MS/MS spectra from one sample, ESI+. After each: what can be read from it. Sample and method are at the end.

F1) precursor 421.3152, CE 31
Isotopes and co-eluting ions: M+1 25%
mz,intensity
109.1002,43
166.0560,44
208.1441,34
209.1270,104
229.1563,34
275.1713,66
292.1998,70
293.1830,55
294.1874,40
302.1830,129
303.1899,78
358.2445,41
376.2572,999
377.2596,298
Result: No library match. Formula candidates: C23H41N4O3+ (53% of fragment height). Precursor loses C2H7N to 376.2572. It comes off at 8.1 min.

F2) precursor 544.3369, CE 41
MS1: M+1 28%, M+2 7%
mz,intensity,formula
104.1063,756,C5H14NO+
124.9989,254,C2H6O4P+
146.9809,54,
184.0723,999,C5H15NO4P+
Result: Likely the lipid LPC 20:4 (C28H50NO7P, [M+H]+). It comes off at 8.4 min.

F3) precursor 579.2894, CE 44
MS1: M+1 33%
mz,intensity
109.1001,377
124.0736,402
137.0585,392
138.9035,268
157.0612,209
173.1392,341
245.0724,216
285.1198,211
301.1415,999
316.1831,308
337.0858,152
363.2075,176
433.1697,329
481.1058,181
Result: Tentative composition C32H44NaO8+. This scan alone may not settle the call. It comes off at 7.5 min.

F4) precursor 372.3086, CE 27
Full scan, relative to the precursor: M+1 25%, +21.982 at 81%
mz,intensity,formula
109.0643,999,C7H9O+
109.0996,110,C8H13+
110.0683,104,
123.0786,120,
123.1157,145,C9H15+
133.1003,109,C10H13+
144.1013,181,C7H14NO2+
147.1163,100,C11H15+
177.1256,122,C12H17O+
211.2035,147,C14H27O+
266.9968,113,
268.2613,562,C17H34NO+
315.2325,159,
343.0789,106,
Result: Tentative composition C21H42NO4+. It comes off at 8.0 min.

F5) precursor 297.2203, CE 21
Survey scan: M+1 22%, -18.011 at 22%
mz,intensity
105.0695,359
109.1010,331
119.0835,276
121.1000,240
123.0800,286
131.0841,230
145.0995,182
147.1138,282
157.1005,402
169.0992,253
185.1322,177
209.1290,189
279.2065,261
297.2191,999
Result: The ion is C21H29O+. May be an in-source fragment. It comes off at 7.9 min.

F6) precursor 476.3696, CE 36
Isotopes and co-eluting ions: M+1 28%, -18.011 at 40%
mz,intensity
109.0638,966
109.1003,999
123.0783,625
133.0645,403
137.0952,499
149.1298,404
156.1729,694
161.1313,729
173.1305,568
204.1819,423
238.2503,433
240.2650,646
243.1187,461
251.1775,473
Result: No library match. Formula candidates: C29H50NO4+ (42% of fragment height). Fragments with one fitting formula: 161.1313 C12H17+, 137.0952 C9H13O+, 109.1003 C8H13+. It comes off at 7.9 min.

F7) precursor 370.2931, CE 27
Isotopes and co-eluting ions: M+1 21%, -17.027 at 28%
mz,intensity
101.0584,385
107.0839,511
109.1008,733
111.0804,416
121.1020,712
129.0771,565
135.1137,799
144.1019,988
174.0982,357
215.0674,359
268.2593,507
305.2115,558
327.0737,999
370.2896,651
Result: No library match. Formula: undetermined. Fragments with one fitting formula: 111.0804 C7H11O+, 109.1008 C8H13+. It comes off at 8.2 min.

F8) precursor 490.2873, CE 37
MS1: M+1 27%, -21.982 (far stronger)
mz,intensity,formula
104.1064,999,C5H14NO+
109.0639,241,C7H9O+
119.0473,98,
123.0791,92,C8H11O+
137.0573,111,C6H10NaO2+
145.0241,94,
146.9815,418,C2H5NaO4P+
147.1116,100,
171.1163,93,C13H15+
177.0853,94,
251.1937,91,
285.2438,101,C20H31N+•
286.2405,159,
431.2119,218,
Result: Tentatively the lipid LPC 14:0 (C22H46NO7P, [M+Na]+). It comes off at 8.1 min.

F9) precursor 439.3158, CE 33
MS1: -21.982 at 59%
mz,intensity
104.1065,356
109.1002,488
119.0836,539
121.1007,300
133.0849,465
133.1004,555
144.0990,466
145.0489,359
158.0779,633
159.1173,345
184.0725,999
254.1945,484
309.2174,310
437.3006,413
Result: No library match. Formula: undetermined. Fragments with one fitting formula: 133.1004 C10H13+, 121.1007 C9H13+, 109.1002 C8H13+, 104.1065 C5H14NO+. Possible markers: 104.1065 (choline). It comes off at 8.2 min.

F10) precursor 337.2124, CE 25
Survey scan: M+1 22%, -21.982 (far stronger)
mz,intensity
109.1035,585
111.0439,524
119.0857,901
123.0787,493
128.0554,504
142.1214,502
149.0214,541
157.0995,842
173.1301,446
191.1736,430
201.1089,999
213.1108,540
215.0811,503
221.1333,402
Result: The ion is C21H30NaO2+. This ion alone may not settle the call. Some main peaks are unassigned, so the spectrum may be mixed. It comes off at 8.2 min.

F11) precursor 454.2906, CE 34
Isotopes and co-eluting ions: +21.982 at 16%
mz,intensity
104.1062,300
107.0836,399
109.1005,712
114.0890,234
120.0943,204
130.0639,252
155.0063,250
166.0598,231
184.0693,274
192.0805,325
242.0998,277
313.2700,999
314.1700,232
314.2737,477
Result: Tentative composition C21H45NO7P+. This scan alone may not settle the call. It comes off at 8.6 min.

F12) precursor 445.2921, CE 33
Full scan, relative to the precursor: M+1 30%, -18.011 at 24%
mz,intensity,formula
105.0678,183,
107.0844,174,C8H11+
109.0642,999,C7H9O+
109.1002,377,C8H13+
116.0508,146,
119.0846,232,C9H11+
123.0795,223,C8H11O+
133.0995,261,C10H13+
135.0778,144,
135.1140,200,
145.0998,138,C11H13+
183.1137,151,
255.2111,134,
263.1737,164,
Result: Tentative composition C27H41O5+. It comes off at 7.9 min.

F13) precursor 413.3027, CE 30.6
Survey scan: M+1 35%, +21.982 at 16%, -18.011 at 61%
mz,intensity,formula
105.0682,658,
109.0639,999,C7H9O+
109.1014,304,C8H13+
110.0666,253,
110.1031,185,
119.0855,276,C9H11+
121.1010,308,C9H13+
123.0791,289,C8H11O+
123.1161,184,C9H15+
133.1002,267,C10H13+
135.1171,192,
159.1152,507,C12H15+
199.1473,360,C15H19+
211.1450,210,
Result: C27H41O3+; most likely C27H40O3 as [M+H]+. No structure assigned. It comes off at 7.9 min.
Structure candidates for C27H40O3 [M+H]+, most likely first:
0.30 Calcipotriol, C=C1C(=CC=C2CCCC3(C)C2CCC3C(C)C=CC(O)C2CC2)CC(O)CC1O
0.12 CC1CCC(C(C)C2CCC3C4CCC5=CC(=O)CCC5(C)C4CCC23C)OC1=O
0.06 CC(C=CC(=O)C(C)(C)O)C1CCC2C3CCC4=CC(=O)CCC4(C)C3CCC12C (in silico)
0.04 CC(=CCCC(C)C1CCC2C3CCC4=CC(=O)CCC4(C)C3CCC12C)C(=O)O
0.48 not listed

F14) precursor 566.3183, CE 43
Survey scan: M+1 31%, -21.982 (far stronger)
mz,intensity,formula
104.1061,999,C5H14NO+
105.0683,349,C8H9+
111.0880,58,
124.9986,90,
133.1000,60,C10H13+
146.9803,324,C2H5NaO4P+
148.1133,54,
166.0616,131,
176.9887,58,
184.0713,143,
217.1264,57,
228.0779,68,
313.2740,75,
507.2445,131,C25H41NaO7P+ loss of C3H9N
Result: Likely the lipid LPC 20:4 (C28H50NO7P, [M+Na]+). This ion alone may not settle the call. It comes off at 8.5 min.

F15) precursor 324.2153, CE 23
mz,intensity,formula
107.0850,115,C8H11+
109.1002,148,C8H13+
119.0857,73,C9H11+
121.0971,79,
131.0856,65,C10H11+
137.1319,58,C10H17+
149.0225,999,C8H5O3+
163.1097,73,
164.1512,75,
165.0918,73,
193.1189,136,
196.1655,76,
223.1447,71,
254.1110,64,
Result: Tentative composition C18H30NO4+. This scan alone may not settle the call. It comes off at 8.3 min.

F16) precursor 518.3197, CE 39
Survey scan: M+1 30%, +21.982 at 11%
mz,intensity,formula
104.1066,999,C5H14NO+
109.0642,48,C7H9O+
124.9990,338,
135.1173,36,
136.0533,42,
144.0981,37,
146.9805,230,C2H5NaO4P+
163.1108,38,
166.0601,86,
184.0720,755,
185.0768,54,
311.2573,149,C19H35O3+
457.2274,44,
458.2350,68,
Result: Tentatively the lipid LPC 16:0 (C24H50NO7P, [M+Na]+). This ion alone may not settle the call. It comes off at 8.3 min.

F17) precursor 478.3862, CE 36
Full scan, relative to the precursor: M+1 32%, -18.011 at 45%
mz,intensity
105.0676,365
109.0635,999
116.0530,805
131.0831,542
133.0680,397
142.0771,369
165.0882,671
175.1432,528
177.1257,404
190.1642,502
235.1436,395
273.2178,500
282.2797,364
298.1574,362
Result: Tentative composition C29H52NO4+. Some main peaks are unassigned, so the spectrum may be mixed. It comes off at 8.1 min.

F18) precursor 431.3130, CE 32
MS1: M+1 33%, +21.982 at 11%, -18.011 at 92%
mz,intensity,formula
105.0687,652,C8H9+
107.0837,155,
109.0641,999,C7H9O+
109.1015,180,C8H13+
119.0840,121,C9H11+
121.0629,212,
123.0796,202,C8H11O+
131.0839,99,C10H11+
137.0958,143,C9H13O+
145.0998,146,C11H13+
159.1154,150,C12H15+
227.1745,100,
269.1857,117,
271.2010,100,
Result: Tentative composition C27H43O4+. It comes off at 8.0 min.

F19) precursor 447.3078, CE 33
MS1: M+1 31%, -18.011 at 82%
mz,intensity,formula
105.0676,85,
109.0643,999,C7H9O+
119.0478,66,C8H7O+
119.0858,106,
121.1007,121,C9H13+
123.0793,206,C8H11O+
133.1008,107,C10H13+
135.0794,118,C9H11O+
165.0315,73,
173.1313,85,C13H17+
176.1491,71,
185.1324,62,C14H17+
241.0606,66,
253.1916,90,
Result: Tentative composition C27H43O5+. This scan alone may not settle the call. It comes off at 7.9 min.

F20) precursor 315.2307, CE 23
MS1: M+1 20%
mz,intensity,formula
109.0647,999,C7H9O+
109.1018,35,
110.0665,47,
123.0797,112,C8H11O+
133.1006,36,
159.1153,40,
255.2090,48,C19H27+ loss of C2H4O2
297.2171,40,
315.2303,119,precursor
Result: Tentatively progesterone, CC(=O)C1CCC2C3CCC4=CC(=O)CCC4(C)C3CCC12C (C21H30O2, [M+H]+). It comes off at 8.5 min.
Structure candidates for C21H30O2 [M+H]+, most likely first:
0.58 progesterone, CC(=O)C1CCC2C3CCC4=CC(=O)CCC4(C)C3CCC12C
0.08 C=C1CCC(O)CC1=CC=C1CCCC2(C)C(C(C)=O)CCC12
0.07 CC(=O)C1CCC2C1CCC1(C)C2CCC2=CC(=O)CCC21C
0.04 CC(C)C12CCC3C(CCC4=CC(=O)CCC43C)C1CCC2=O
0.23 not listed

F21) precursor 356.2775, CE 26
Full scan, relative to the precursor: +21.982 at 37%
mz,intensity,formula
107.0839,182,C8H11+
109.0644,999,C7H9O+
121.0991,91,
123.0795,215,C8H11O+
144.1019,120,
145.0995,148,C11H13+
147.1149,80,
169.0994,85,C13H13+
173.1302,75,
185.1309,85,C14H17+
239.1780,104,C18H23+
279.2076,88,
297.2178,111,
315.2283,266,
Result: Tentative composition C20H38NO4+. This scan alone may not settle the call. It comes off at 7.4 min.

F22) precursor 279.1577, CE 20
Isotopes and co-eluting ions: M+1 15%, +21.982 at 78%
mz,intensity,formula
109.1005,42,C8H13+
149.0224,999,C8H5O3+
150.0251,72,
201.0445,57,
Result: Tentatively Dibutyl phthalate, CCCCOC(=O)c1ccccc1C(=O)OCCCC or a related isomer (C16H22O4, [M+H]+). It comes off at 8.0 min.
Structure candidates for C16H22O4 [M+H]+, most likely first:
0.51 Dibutyl phthalate, CCCCOC(=O)c1ccccc1C(=O)OCCCC
0.15 Diisobutyl phthalate, CC(C)COC(=O)c1ccccc1C(=O)OCC(C)C
0.03 MEHP, CCCCC(CC)COC(=O)c1ccccc1C(=O)O
0.31 not listed

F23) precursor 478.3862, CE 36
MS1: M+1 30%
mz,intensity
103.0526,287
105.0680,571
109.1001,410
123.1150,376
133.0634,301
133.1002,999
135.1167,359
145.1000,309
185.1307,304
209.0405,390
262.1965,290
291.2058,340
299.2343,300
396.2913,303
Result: Tentative composition C29H52NO4+. It comes off at 7.6 min.

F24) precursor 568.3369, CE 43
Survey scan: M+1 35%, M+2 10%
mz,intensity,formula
104.1065,620,C5H14NO+
105.0698,40,C8H9+
105.1101,33,
119.0509,35,
124.9996,224,C2H6O4P+
133.1003,37,
146.9808,44,
166.0606,64,
184.0723,999,C5H15NO4P+
Result: C30H51NO7P+; most likely C30H50NO7P as [M+H]+. No structure assigned. It comes off at 8.5 min.

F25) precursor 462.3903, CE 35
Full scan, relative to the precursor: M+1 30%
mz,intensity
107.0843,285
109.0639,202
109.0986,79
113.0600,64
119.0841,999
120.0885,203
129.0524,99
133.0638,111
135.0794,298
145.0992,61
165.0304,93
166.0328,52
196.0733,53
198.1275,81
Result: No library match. Formula: undetermined. Fragments with one fitting formula: 107.0843 C8H11+. It comes off at 8.1 min.

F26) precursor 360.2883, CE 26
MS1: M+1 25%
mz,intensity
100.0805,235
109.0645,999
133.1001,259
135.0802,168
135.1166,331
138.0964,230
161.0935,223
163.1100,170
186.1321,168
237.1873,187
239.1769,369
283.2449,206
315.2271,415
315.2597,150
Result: Tentative composition C23H38NO2+. This scan alone may not settle the call. Some main peaks are unassigned, so the spectrum may be mixed. It comes off at 8.2 min.

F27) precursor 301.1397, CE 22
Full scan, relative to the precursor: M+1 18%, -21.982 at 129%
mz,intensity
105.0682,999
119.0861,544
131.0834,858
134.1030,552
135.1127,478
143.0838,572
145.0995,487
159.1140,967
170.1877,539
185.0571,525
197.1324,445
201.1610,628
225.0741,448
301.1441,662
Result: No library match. Formula: undetermined. It comes off at 8.1 min.

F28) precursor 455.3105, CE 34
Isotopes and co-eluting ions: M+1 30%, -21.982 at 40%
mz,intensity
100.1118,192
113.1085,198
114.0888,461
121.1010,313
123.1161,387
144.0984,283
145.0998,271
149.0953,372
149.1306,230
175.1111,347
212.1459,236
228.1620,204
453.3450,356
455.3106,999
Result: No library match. Formula: undetermined. Fragments with one fitting formula: 149.0953 C10H13O+, 145.0998 C11H13+, 123.1161 C9H15+, 121.1010 C9H13+, 100.1118 C6H14N+. It comes off at 7.9 min.

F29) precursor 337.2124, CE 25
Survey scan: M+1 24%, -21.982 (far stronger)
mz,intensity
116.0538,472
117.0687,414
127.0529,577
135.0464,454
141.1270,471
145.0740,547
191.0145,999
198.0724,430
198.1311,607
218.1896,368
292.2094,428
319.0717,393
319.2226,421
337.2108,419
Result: The ion is C21H30NaO2+. This ion alone may not settle the call. Some main peaks are unassigned, so the spectrum may be mixed. It comes off at 7.5 min.

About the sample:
Organism: Homo sapiens
Mass spectrometer: Agilent 6550 QTOF
Sample metadata: clinical group: unexplained infertility; material: follicular fluid; method: RPLC positive mode; fertility status: UI; sample source: Follicular fluid
Dataset: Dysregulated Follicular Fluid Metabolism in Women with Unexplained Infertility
